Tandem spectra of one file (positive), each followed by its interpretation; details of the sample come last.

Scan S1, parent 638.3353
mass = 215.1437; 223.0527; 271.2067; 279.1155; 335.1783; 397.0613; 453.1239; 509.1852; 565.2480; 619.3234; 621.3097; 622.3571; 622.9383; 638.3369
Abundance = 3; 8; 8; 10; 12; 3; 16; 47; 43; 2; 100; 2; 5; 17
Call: Best ion formula, uncertain: C33H54NO7P2+. Observed at 281 s.
Annotated peaks: 223.0527 = C11H12O3P+ | 271.2067 = C19H27O+ | 453.1239 = C21H27O7P2+ | 509.1852 = C25H35O7P2+ | 565.2480 = C29H43O7P2+ (C4H11N lost) | 621.3097 = C33H51O7P2+ (NH3 lost) | 638.3369 = C33H54NO7P2+ precursor
Ranked candidates for C33H50O7P2 [M+NH4]+: CC(C)(C)c1ccc(OP2OCC3(CO2)COP(=O)(Oc2ccc(C(C)(C)C)cc2C(C)(C)C)OC3)c(C(C)(C)C)c1 39% | not listed 61%

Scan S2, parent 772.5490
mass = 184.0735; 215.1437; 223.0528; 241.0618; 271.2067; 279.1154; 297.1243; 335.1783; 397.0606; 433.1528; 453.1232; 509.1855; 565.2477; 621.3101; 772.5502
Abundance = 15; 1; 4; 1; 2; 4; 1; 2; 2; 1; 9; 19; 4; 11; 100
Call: Best ion formula, uncertain: C42H79NO9P+. A better scan would help confirm this. Observed at 282 s.

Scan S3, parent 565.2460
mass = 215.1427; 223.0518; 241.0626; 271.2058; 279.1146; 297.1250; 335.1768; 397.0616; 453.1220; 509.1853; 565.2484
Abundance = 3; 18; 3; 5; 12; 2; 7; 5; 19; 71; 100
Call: Best ion formula, uncertain: C29H43O7P2+. Observed at 285 s.
Annotated peaks: 215.1427 = C15H19O+ | 223.0518 = C11H12O3P+ | 271.2058 = C19H27O+ | 279.1146 = C15H20O3P+ | 397.0616 = C17H19O7P2+ | 453.1220 = C21H27O7P2+ | 509.1853 = C25H35O7P2+ (C4H8 lost) | 565.2484 = C29H43O7P2+ precursor

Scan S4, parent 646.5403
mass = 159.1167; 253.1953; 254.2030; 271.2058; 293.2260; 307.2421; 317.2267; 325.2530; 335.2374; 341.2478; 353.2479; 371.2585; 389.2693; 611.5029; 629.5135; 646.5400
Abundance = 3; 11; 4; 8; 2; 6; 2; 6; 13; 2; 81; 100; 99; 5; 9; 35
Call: Best ion formula, uncertain: C40H72NO5+. Observed at 290 s.
Annotated peaks: 253.1953 = C19H25+ | 271.2058 = C19H27O+ | 307.2421 = C23H31+ | 325.2530 = C23H33O+ | 335.2374 = C24H31O+ | 353.2479 = C24H33O2+ | 389.2693 = C24H37O4+ | 611.5029 = C40H67O4+ (H2O + NH3 lost) | 629.5135 = C40H69O5+ (NH3 lost) | 646.5400 = C40H72NO5+ precursor

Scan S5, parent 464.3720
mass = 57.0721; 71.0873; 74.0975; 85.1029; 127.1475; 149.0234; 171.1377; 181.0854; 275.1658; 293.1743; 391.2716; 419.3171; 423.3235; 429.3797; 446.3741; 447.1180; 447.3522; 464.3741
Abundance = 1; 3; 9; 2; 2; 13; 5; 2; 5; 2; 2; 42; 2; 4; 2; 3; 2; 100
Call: Best ion formula, uncertain: C28H50NO4+. Observed at 295 s.
Annotated peaks: 149.0234 = C8H5O3+ | 171.1377 = C10H19O2+ | 181.0854 = C10H13O3+ | 293.1743 = C17H25O4+ | 419.3171 = C26H43O4+ (C2H7N lost) | 464.3741 = C28H50NO4+ precursor

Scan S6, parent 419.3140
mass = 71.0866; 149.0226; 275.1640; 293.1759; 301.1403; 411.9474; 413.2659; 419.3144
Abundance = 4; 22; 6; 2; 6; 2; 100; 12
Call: The ion is C26H43O4+. Some main peaks are unassigned, so the spectrum may be mixed. Observed at 296 s.

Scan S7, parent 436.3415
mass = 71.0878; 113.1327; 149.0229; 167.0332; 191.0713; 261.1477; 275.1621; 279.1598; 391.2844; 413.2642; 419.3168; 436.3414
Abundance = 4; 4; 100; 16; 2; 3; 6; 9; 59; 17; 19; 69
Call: Ion C26H46NO4+, likely [M+NH4]+ of C26H42O4; structure open. Class: Benzene and substituted derivatives. A better scan would help confirm this. Observed at 297 s.
Annotated peaks: 149.0229 = C8H5O3+ | 167.0332 = C8H7O4+ | 279.1598 = C16H23O4+ | 391.2844 = C24H39O4+ (C2H7N lost) | 419.3168 = C26H43O4+ (NH3 lost) | 436.3414 = C26H46NO4+ precursor

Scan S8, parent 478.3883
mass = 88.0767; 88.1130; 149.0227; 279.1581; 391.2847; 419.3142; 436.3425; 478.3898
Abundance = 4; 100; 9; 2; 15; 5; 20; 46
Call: Best ion formula, uncertain: C29H52NO4+. Observed at 297 s.
Annotated peaks: 88.1130 = C5H14N+ | 149.0227 = C8H5O3+ | 391.2847 = C24H39O4+ (C5H13N lost) | 419.3142 = C26H43O4+ (C3H9N lost) | 436.3425 = C26H46NO4+ (C3H6 lost) | 478.3898 = C29H52NO4+ precursor

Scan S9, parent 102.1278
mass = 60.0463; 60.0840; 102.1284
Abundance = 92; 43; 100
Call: Best ion formula, uncertain: C6H16N+. Observed at 301 s.

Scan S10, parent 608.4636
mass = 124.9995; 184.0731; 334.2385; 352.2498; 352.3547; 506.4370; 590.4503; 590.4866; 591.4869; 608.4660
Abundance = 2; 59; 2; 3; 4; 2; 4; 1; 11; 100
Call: Ion C32H67NO7P+, likely [M+H]+ of C32H66NO7P; structure open. Class: Glycerophospholipids. Observed at 302 s.
Annotated peaks: 184.0731 = C5H15NO4P+ | 608.4660 = C32H67NO7P+ precursor

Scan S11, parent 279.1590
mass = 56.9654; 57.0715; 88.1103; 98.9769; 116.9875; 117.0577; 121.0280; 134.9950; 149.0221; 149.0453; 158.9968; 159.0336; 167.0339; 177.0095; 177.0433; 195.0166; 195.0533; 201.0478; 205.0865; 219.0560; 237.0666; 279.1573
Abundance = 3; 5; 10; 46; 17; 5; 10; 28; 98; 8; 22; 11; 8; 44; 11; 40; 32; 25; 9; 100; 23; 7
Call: The ion is C16H23O4+. May be an in-source fragment. Some main peaks are unassigned, so the spectrum may be mixed. Observed at 303 s.

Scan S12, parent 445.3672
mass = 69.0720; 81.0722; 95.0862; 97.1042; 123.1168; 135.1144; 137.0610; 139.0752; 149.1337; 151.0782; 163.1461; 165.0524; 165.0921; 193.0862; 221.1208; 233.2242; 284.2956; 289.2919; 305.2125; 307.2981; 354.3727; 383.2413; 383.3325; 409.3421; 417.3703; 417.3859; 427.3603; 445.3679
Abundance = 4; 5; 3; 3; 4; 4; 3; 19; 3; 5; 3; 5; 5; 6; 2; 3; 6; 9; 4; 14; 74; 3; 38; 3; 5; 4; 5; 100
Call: The ion is C29H49O3+. A better scan would help confirm this. Observed at 304 s.

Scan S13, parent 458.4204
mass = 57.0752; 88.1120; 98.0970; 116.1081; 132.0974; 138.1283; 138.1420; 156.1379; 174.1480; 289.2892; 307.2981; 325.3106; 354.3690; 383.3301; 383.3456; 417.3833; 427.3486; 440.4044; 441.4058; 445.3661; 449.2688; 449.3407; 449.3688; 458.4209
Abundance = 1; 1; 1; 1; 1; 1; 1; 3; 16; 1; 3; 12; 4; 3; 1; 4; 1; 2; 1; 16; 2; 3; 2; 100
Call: Ion C27H56NO4+, likely [M+H]+ of C27H55NO4; structure open. A better scan would help confirm this. Observed at 304 s.
Annotated peaks: 88.1120 = C5H14N+ | 98.0970 = C6H12N+ | 116.1081 = C6H14NO+ | 138.1283 = C9H16N+ | 156.1379 = C9H18NO+ | 174.1480 = C9H20NO2+ | 325.3106 = C21H41O2+ | 458.4209 = C27H56NO4+ precursor

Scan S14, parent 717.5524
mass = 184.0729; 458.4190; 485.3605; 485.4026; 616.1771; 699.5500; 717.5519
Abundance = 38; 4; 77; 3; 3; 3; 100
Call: Ion C39H78N2O7P+, likely [M+H]+ of C39H77N2O7P; structure open. Observed at 305 s.
Annotated peaks: 184.0729 = C5H15NO4P+ | 458.4190 = C27H56NO4+ | 717.5519 = C39H78N2O7P+ precursor

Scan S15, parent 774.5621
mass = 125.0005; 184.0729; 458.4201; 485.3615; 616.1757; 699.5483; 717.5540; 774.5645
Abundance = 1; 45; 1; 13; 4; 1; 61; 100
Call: Best ion formula, uncertain: C42H81NO9P+. A better scan would help confirm this. Observed at 305 s.

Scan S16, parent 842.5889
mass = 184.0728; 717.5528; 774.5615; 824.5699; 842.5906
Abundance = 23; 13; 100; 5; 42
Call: Best ion formula, uncertain: C46H85NO10P+. Observed at 305 s.
Annotated peaks: 184.0728 = C5H15NO4P+ | 774.5615 = C42H81NO9P+ (C4H4O lost) | 842.5906 = C46H85NO10P+ precursor

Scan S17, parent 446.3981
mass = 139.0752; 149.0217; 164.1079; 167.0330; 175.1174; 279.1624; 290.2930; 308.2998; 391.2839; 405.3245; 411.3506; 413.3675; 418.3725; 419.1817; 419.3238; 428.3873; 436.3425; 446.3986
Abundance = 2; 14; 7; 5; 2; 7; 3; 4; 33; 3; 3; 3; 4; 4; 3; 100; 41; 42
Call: The ion is C29H52NO2+. A better scan would help confirm this. Observed at 307 s.
Annotated peaks: 164.1079 = C10H14NO+ | 428.3873 = C29H50NO+ (H2O lost) | 446.3986 = C29H52NO2+ precursor

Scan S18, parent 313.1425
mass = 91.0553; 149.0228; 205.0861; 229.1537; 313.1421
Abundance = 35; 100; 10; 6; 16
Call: [M+H]+ of C19H20O4; probably Benzyl butyl phthalate, CCCCOC(=O)c1ccccc1C(=O)OCc1ccccc1 or a near isomer. Observed at 309 s.
Annotated peaks: 91.0553 = C7H7+ | 149.0228 = C8H5O3+ | 205.0861 = C12H13O3+ | 313.1421 = C19H21O4+ precursor
Ranked candidates for C19H20O4 [M+H]+: Benzyl butyl phthalate, CCCCOC(=O)c1ccccc1C(=O)OCc1ccccc1 45% | not listed 55%

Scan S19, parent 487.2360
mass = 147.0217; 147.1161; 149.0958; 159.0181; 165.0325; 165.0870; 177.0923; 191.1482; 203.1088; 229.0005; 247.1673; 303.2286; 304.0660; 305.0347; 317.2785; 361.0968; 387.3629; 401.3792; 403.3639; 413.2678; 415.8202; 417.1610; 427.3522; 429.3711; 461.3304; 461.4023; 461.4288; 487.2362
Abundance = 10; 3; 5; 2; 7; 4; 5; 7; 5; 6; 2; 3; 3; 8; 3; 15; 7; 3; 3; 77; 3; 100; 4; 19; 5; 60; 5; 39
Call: Best ion formula, uncertain: C24H41O6P2+. Observed at 312 s.

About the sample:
Organism: Mus musculus
Sample: material: plasma; time: 10 months; treatment: maternal control diet, no BPA
Data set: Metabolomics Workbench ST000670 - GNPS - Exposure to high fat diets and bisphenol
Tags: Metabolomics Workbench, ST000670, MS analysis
